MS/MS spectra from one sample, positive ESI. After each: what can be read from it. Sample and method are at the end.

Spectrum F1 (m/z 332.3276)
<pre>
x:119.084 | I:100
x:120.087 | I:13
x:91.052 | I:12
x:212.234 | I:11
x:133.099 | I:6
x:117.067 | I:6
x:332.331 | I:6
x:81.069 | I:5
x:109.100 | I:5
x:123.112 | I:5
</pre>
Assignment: Tentative composition C23H42N+. Confidence 0.77. It comes off at 429 s.
Fragment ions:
m/z 332.331 precursor
m/z 212.234 C14H30N+
m/z 133.099 C10H13+
m/z 119.084 C9H11+
m/z 109.100 C8H13+
m/z 91.052 C7H7+
m/z 81.069 C6H9+

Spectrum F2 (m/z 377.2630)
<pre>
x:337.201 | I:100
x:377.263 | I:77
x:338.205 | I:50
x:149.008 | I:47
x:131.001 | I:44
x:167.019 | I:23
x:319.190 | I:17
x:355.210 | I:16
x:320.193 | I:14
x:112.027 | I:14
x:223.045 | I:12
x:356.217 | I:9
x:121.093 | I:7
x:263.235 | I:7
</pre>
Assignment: The ion is C21H38NaO4+. Another ion of the same compound would help confirm this. Some main peaks are unassigned, so the spectrum may be mixed. It comes off at 454 s.

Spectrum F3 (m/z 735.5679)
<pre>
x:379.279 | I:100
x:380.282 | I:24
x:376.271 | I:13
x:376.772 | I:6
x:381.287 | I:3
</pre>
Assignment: Tentative composition C42H80NaO8+. A better scan would help confirm this. Confidence 0.89. It comes off at 487 s.

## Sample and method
Sample origin: Mus musculus
Acquired on: impact
This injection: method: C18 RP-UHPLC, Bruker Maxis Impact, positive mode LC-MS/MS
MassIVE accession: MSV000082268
